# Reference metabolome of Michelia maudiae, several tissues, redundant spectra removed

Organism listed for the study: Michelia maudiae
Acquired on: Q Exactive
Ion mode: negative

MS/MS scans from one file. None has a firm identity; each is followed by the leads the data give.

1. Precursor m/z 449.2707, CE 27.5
59.0126 ... 4
78.9580 ... 2
117.0337 ... 10
119.0493 ... 4
145.0290 ... 18 [C9H5O2-]
152.9951 ... 2
195.0806 ... 2
207.0814 ... 11 [C15H11O-]
209.0971 ... 16 [C15H13O-]
211.1125 ... 2
221.0606 ... 2
235.0766 ... 18 [C16H11O2-]
237.0921 ... 33 [C16H13O2-]
238.0961 ... 3
249.1284 ... 2
251.1435 ... 2
277.1242 ... 4 [C19H17O2-]
281.2495 ... 11
299.1663 ... 2
378.2211 ... 11 [C25H30O3-•]
379.2258 ... 2
389.2137 ... 15 [C26H29O3-]
390.2179 ... 2
391.2287 ... 71 [C26H31O3-]
392.2317 ... 11
431.2598 ... 3 [C29H35O3-]
449.2705 ... 100 [C29H37O4- precursor]
Assignment: Ion C29H37O4-, likely [M-H]- of C29H38O4; structure open.

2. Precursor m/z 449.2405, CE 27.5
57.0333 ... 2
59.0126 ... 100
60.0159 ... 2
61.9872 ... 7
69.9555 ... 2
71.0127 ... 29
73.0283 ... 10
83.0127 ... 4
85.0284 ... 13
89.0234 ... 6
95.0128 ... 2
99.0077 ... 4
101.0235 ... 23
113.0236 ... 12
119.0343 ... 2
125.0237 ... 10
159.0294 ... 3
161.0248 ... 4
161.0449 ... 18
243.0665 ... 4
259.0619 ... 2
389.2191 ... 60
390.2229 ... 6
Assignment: Neutral losses: C2H4O2 to 389.2191. Ranked ion formulas (unconfirmed): C22H33N4O6-, score 0.21.

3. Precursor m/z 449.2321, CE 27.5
78.9579 ... 49
96.9687 ... 6
152.9953 ... 100 [C3H6O5P-]
153.9987 ... 2
171.0059 ... 4 [C3H8O6P-]
449.2317 ... 15 [C21H38O8P- precursor]
Assignment: A weak lead: LPA 18:2;O, C21H39O8P, [M-H]-.

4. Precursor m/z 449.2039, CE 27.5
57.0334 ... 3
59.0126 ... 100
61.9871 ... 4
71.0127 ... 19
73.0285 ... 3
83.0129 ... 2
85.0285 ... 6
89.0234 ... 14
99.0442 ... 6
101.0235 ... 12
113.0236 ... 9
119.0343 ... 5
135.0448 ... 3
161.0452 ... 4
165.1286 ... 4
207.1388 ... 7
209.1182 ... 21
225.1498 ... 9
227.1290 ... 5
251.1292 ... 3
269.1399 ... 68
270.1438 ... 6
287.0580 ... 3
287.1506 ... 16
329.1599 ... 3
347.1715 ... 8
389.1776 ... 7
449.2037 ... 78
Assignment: Neutral losses: C6H10O5 to 287.1506, C6H12O6 to 269.1399. Ranked ion formulas (unconfirmed): C21H29N4O7-, score 0.35.

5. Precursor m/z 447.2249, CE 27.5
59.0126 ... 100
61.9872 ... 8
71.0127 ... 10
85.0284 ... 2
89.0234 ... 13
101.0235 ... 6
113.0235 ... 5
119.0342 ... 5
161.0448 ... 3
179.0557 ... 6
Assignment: Ranked ion formulas (unconfirmed): C22H31N4O6-, score 0.30.

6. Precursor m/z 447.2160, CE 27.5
78.9579 ... 53
96.9686 ... 6
152.9953 ... 100 [C3H6O5P-]
171.0060 ... 5 [C3H8O6P-]
447.2159 ... 9 [C21H36O8P- precursor]
Assignment: Likely the lipid LPA 18:3;O (C21H37O8P, [M-H]-).

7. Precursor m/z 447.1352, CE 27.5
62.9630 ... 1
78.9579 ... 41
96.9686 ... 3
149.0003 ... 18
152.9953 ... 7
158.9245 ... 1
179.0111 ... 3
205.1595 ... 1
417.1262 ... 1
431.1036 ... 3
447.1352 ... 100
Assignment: Ion formula probably C19H29O8P2-.

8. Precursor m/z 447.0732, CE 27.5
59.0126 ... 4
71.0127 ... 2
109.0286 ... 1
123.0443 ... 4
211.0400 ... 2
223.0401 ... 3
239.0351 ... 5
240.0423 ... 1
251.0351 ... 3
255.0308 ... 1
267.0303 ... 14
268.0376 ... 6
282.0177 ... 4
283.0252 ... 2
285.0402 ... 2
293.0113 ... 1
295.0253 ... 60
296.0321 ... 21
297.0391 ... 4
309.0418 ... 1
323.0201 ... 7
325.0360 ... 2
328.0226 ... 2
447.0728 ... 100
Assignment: [M-H]- of C24H16O9, probably Mururin A, O=c1cc2oc3cc4c(c5oc(O)cc(c2cc1O)c35)CC(O)C(c1ccc(O)c(O)c1)O4.
Possible structures for C24H16O9 [M-H]- (probability): 75% Mururin A, O=c1cc2oc3cc4c(c5oc(O)cc(c2cc1O)c35)CC(O)C(c1ccc(O)c(O)c1)O4; 25% other

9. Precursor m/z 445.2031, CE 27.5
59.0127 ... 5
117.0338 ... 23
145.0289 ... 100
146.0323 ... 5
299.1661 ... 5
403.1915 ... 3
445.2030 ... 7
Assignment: Not annotated.

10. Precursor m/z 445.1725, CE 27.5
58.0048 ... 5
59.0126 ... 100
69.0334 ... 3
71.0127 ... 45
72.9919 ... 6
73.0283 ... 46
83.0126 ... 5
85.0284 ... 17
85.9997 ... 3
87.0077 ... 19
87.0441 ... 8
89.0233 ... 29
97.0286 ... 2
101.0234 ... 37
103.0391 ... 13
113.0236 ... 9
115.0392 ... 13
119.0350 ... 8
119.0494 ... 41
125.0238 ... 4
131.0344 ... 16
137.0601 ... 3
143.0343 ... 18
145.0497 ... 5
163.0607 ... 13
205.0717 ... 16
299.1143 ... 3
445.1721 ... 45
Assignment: Low-mass fragments fit 119.0350 C4H7O4-. Ranked ion formulas (unconfirmed): C21H25N4O7-, score 0.36.

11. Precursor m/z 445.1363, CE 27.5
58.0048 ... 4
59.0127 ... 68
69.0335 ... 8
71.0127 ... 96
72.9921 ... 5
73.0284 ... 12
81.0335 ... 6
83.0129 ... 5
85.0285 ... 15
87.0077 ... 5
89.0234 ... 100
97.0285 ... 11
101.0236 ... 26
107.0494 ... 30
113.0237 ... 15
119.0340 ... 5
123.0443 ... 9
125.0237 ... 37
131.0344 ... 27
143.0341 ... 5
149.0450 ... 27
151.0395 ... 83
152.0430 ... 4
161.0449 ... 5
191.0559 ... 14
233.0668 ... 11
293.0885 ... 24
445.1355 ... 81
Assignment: Ranked ion formulas (unconfirmed): C20H21N4O8-, score 0.35.

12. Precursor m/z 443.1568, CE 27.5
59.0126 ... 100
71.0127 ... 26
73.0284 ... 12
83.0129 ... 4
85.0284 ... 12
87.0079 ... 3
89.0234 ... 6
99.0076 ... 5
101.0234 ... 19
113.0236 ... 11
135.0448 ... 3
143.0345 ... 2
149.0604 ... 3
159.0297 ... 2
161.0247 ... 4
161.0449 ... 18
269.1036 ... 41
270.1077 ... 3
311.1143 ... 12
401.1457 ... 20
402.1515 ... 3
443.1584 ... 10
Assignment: Neutral losses: C2H2O to 401.1457, C5H8O4 to 311.1143.

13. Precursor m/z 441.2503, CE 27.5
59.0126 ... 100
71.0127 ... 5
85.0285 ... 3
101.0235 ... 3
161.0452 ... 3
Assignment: Ranked ion formulas (unconfirmed): C24H33N4O4-, score 0.40.

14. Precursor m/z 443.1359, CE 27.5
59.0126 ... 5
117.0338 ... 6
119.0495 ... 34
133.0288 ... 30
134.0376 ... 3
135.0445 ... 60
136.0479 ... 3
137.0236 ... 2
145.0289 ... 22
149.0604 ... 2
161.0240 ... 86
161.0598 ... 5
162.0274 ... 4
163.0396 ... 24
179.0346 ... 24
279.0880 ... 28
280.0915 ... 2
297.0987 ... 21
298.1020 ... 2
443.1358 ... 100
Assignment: Unknown.

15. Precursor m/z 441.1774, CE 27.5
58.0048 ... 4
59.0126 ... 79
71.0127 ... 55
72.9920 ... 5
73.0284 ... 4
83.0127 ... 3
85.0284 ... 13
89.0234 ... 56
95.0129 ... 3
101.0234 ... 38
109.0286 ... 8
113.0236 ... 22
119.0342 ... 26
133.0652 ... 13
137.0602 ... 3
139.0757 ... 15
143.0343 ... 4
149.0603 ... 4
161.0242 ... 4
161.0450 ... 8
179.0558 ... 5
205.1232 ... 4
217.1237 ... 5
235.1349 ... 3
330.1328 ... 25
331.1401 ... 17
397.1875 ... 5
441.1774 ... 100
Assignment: Ranked ion formulas (unconfirmed): C22H25N4O6-, score 0.20.

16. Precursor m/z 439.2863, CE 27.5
153.1279 ... 3
158.0733 ... 5
197.1190 ... 2
241.1600 ... 100 [C17H21O-]
242.1633 ... 11
273.1505 ... 5 [C17H21O3-]
395.2963 ... 40 [C27H39O2-]
396.2993 ... 6
439.2865 ... 3 [C28H39O4- precursor]
Assignment: Ion C28H39O4-, likely [M-H]- of C28H40O4; structure open.

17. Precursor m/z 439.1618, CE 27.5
59.0127 ... 6
71.0128 ... 2
75.0076 ... 4
91.0027 ... 4
93.0338 ... 3
121.0288 ... 4
122.0366 ... 8
137.0241 ... 4 [C7H5O3-]
149.0238 ... 24 [C8H5O3-]
150.0317 ... 63 [C8H6O3-•]
164.0476 ... 5
165.0189 ... 30 [C8H5O4-]
165.0553 ... 60 [C9H9O3-]
166.0584 ... 2
180.0425 ... 27 [C9H8O4-•]
195.0661 ... 100 [C10H11O4-]
196.0691 ... 6
243.0875 ... 4 [C11H15O6-]
301.0710 ... 2
316.0963 ... 2
331.1186 ... 9 [C18H19O6-]
391.1393 ... 13 [C20H23O8-]
439.1655 ... 6 [C21H27O10- precursor]
Assignment: Tentatively COc1cc(C(O)C(CO)Oc2c(OC)cc(C(O)C(O)CO)cc2OC)ccc1O (C21H28O10, [M-H]-).
Possible structures for C21H28O10 [M-H]- (probability): 64% COc1cc(C(O)C(CO)Oc2c(OC)cc(C(O)C(O)CO)cc2OC)ccc1O; 36% other

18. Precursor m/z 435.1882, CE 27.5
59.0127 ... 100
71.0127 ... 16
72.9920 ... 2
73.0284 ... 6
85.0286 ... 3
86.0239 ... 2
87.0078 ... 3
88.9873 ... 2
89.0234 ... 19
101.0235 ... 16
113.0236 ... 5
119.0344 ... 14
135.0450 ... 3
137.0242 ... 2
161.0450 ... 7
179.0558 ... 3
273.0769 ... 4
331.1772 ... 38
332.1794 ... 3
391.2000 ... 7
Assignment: Ranked ion formulas (unconfirmed): C20H27N4O7-, score 0.36.

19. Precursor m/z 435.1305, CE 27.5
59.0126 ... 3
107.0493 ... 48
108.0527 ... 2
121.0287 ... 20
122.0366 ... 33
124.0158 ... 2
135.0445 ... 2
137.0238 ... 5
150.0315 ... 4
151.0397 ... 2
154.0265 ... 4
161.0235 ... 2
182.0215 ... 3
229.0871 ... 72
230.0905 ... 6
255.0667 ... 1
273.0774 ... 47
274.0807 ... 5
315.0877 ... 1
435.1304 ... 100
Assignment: Neutral losses: C6H10O5 to 273.0774. Low-mass fragments fit 122.0366 C5H4N3O-. Ranked ion formulas (unconfirmed): C22H19N4O6-, score 0.31.
